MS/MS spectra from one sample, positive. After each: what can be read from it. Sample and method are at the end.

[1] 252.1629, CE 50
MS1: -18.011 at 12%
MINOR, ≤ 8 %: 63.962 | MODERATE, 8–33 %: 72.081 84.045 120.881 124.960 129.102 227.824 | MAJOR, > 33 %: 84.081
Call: Low-mass fragments fit 72.081 C4H10N+. Observed at 16.7 min.

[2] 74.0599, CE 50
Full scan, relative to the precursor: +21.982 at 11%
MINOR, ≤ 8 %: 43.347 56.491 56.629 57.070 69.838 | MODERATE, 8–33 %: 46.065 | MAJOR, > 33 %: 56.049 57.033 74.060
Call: Assigned ions: 57.033 C3H5O+, 56.049 C3H6N+, 46.065 C2H8N+. Composition C3H8NO+; not identified further. May be an in-source fragment. Confidence 1.00. Observed at 16.7 min.

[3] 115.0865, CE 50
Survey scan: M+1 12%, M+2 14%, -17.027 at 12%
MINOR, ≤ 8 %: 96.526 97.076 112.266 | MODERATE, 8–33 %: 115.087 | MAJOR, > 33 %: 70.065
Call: Composition C5H11N2O+; not identified further. Confidence 1.00. Observed at 16.7 min.
Ranked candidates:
- 3-aminopiperidin-2-one, NC1CCCNC1=O as [M+H]+, p=27%
- Ornithine, NCCCC(N)C(=O)O as [M+H-H2O]+, p=27%
- prolinamide, NC(=O)C1CCCN1 as [M+H]+, p=7%
- none of these, p=39%

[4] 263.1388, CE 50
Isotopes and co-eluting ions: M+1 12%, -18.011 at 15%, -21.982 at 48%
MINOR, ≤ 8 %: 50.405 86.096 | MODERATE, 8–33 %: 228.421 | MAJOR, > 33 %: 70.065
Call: Likely formula C14H18N2O3 ([M+H]+, ion C14H19N2O3+). Confidence 0.90. Observed at 16.8 min.
Ranked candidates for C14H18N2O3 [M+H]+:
- Prolylyphenylalanine, O=C(O)C(Cc1ccccc1)NC(=O)C1CCCN1, p=30%
- none of these, p=70%

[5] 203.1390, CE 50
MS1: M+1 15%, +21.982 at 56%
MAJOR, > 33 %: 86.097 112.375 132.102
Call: Fragments: 132.102 C6H14NO2+, 86.097 C5H12N+. Likely formula C9H18N2O3 ([M+H]+, ion C9H19N2O3+). Likely class: Carboxylic acids and derivatives. Confidence 0.98. Observed at 16.7 min.
Ranked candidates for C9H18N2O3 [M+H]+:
- Ala-Leu, CC(C)CC(NC(=O)C(C)N)C(=O)O, p=39%
- Ala-Ile, CCC(C)C(NC(=O)C(C)N)C(=O)O, p=10%
- none of these, p=51%

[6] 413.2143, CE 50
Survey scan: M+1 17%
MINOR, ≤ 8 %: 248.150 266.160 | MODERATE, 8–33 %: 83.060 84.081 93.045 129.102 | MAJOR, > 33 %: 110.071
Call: [M+H]+ of C17H28N6O6; a weak lead is NCCCCC(NC(=O)C(N)Cc1cnc[nH]1)C(=O)NC(CCC(=O)O)C(=O)O or something close to it. Likely class: Polypeptides. Confidence 0.59. Observed at 16.7 min.
Ranked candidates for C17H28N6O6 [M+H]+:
- NCCCCC(NC(=O)C(N)Cc1cnc[nH]1)C(=O)NC(CCC(=O)O)C(=O)O, p=59%
- none of these, p=41%

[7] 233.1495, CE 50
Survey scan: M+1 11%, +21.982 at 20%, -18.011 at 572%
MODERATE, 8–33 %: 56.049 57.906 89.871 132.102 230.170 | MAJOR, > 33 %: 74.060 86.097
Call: Likely formula C10H20N2O4 ([M+H]+, ion C10H21N2O4+). Likely class: Carboxylic acids and derivatives. Confidence 0.95. Observed at 16.7 min.
Ranked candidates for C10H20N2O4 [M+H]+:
- Threonylleucine, CC(C)CC(NC(=O)C(N)C(C)O)C(=O)O, p=30%
- Thr-Ile, CCC(C)C(NC(=O)C(N)C(C)O)C(=O)O, p=10%
- none of these, p=60%

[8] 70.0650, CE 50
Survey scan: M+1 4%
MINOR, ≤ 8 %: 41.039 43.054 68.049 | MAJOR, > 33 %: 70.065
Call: Composition C4H8N+; not identified further. Confidence 0.99. Observed at 16.7 min.

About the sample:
Organism or sample type: Escherichia coli
Mass spectrometer: Thermo Orbitrap Exploris 240
Run details: strain: clinical isolate; material: culture supernatant; dose: 4x MIC; time: 4 h
Title: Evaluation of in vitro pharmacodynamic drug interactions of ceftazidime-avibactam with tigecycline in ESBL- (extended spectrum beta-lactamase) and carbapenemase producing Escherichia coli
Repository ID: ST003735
